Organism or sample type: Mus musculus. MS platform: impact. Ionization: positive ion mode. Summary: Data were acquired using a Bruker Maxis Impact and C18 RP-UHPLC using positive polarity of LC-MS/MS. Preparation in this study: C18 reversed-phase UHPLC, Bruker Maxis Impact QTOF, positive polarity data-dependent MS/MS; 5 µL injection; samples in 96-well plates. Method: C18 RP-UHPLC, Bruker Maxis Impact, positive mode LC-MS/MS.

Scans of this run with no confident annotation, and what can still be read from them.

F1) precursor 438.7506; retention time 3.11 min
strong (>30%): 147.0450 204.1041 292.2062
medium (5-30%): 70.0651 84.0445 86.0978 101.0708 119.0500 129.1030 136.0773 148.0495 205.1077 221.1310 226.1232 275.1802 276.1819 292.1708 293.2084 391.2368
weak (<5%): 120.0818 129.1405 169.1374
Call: Low-mass fragments fit 101.0708 C4H9N2O+, 84.0445 C4H6NO+, 70.0651 C4H8N+. No confident formula. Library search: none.

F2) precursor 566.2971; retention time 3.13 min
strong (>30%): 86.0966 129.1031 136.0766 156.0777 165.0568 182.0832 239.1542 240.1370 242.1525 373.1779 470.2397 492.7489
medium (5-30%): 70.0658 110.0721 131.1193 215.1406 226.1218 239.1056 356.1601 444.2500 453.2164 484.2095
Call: Low-mass fragments fit 86.0966 C5H12N+. No confident formula. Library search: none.

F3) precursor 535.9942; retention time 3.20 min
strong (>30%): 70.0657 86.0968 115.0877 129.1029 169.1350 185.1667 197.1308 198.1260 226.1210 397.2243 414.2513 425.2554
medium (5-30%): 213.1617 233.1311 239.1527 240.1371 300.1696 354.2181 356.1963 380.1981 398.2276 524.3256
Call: Low-mass fragments fit 86.0968 C5H12N+. No confident formula. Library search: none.

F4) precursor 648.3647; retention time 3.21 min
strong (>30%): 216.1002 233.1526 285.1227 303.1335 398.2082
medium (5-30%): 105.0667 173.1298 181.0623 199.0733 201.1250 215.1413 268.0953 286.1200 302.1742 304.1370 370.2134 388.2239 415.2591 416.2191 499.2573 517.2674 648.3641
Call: Candidate ion formulas, none certain: C37H50N3O7+ (91% of fragment height). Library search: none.

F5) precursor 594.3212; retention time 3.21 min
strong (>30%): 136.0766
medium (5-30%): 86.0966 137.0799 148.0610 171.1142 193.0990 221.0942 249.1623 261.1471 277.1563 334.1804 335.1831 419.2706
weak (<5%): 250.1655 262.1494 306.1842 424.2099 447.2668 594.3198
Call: Low-mass fragments fit 148.0610 C6H6N5+, 86.0966 C5H12N+. No confident formula. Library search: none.

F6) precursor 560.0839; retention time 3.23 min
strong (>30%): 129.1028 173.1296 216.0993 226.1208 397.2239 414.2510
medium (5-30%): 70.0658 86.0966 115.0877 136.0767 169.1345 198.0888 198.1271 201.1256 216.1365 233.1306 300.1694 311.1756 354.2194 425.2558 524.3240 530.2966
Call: Low-mass fragments fit 86.0966 C5H12N+. No confident formula. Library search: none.

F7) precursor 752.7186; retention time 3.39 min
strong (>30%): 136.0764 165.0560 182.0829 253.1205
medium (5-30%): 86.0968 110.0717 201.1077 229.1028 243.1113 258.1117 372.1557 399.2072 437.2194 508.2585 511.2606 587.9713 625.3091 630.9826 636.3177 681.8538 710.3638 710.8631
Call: Low-mass fragments fit 86.0968 C5H12N+. No confident formula. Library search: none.

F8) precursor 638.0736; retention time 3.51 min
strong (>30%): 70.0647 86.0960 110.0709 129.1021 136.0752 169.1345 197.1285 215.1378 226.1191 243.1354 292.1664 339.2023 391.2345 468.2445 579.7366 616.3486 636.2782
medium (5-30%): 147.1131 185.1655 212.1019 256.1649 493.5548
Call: Low-mass fragments fit 136.0752 C8H10NO+, 129.1021 C6H13N2O+, 110.0709 C5H8N3+, 86.0960 C5H12N+, 70.0647 C4H8N+. No confident formula. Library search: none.
